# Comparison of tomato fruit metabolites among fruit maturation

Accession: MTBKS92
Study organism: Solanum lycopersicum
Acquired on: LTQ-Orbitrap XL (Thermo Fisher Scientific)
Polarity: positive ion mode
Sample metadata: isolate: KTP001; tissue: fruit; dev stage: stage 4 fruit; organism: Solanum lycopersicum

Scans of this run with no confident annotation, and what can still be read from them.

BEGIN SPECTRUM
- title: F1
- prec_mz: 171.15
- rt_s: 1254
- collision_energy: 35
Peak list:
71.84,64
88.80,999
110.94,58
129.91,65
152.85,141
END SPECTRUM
Best ion formula, uncertain: C9H19N2O+. This spectrum alone may not be enough to confirm it.

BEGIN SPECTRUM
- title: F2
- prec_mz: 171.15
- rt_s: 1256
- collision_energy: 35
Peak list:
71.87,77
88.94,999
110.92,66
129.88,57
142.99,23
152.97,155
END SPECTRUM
Best ion formula, uncertain: C9H19N2O+. This spectrum alone may not be enough to confirm it.

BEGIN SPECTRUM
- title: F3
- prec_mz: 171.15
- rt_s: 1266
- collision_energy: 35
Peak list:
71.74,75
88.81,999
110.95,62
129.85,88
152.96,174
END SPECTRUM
Best ion formula, uncertain: C9H19N2O+. This spectrum alone may not be enough to confirm it.

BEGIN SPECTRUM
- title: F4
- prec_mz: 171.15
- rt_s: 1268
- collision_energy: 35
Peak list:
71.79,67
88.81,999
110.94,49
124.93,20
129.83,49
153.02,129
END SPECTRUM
Best ion formula, uncertain: C9H19N2O+. This spectrum alone may not be enough to confirm it.

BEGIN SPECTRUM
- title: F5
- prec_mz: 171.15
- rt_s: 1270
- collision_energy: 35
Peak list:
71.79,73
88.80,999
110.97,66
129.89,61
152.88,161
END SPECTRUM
Best ion formula, uncertain: C9H19N2O+. This spectrum alone may not be enough to confirm it.

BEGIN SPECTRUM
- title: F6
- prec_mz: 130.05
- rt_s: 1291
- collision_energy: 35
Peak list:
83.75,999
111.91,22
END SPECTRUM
Best ion formula, uncertain: C5H8NO3+. This spectrum alone may not be enough to confirm it.

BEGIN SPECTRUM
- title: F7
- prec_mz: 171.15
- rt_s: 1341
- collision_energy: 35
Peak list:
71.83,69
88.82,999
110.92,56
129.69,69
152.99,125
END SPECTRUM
Best ion formula, uncertain: C9H19N2O+. This spectrum alone may not be enough to confirm it.

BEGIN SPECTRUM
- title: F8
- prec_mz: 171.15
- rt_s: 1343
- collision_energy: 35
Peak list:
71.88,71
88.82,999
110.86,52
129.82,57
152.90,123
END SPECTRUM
Best ion formula, uncertain: C9H19N2O+. This spectrum alone may not be enough to confirm it.

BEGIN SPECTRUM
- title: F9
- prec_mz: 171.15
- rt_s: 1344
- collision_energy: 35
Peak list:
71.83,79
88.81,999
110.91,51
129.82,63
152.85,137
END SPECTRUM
Best ion formula, uncertain: C9H19N2O+. This spectrum alone may not be enough to confirm it.

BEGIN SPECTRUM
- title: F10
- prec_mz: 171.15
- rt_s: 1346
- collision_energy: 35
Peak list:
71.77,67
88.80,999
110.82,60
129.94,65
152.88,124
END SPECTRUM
Best ion formula, uncertain: C9H19N2O+. This spectrum alone may not be enough to confirm it.

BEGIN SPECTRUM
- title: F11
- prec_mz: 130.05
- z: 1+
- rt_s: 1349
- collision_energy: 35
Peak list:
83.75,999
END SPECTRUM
Best ion formula, uncertain: C5H8NO3+. This spectrum alone may not be enough to confirm it.

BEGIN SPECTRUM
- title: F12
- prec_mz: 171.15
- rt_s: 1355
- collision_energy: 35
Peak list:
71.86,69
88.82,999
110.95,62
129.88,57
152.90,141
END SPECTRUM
Best ion formula, uncertain: C9H19N2O+. This spectrum alone may not be enough to confirm it.

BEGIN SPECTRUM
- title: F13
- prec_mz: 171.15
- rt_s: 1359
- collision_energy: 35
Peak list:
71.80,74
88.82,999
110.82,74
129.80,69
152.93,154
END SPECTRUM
Best ion formula, uncertain: C9H19N2O+. This spectrum alone may not be enough to confirm it.

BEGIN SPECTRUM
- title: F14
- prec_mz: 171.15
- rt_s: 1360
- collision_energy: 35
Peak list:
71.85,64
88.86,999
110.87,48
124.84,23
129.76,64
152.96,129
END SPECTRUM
Best ion formula, uncertain: C9H19N2O+. This spectrum alone may not be enough to confirm it.

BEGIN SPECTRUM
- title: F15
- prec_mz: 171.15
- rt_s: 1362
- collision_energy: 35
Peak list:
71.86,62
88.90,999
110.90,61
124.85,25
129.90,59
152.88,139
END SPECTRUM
Best ion formula, uncertain: C9H19N2O+. This spectrum alone may not be enough to confirm it.

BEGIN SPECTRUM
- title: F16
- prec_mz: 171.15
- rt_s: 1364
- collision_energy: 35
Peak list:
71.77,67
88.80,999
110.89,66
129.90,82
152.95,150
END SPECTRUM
Best ion formula, uncertain: C9H19N2O+. This spectrum alone may not be enough to confirm it.
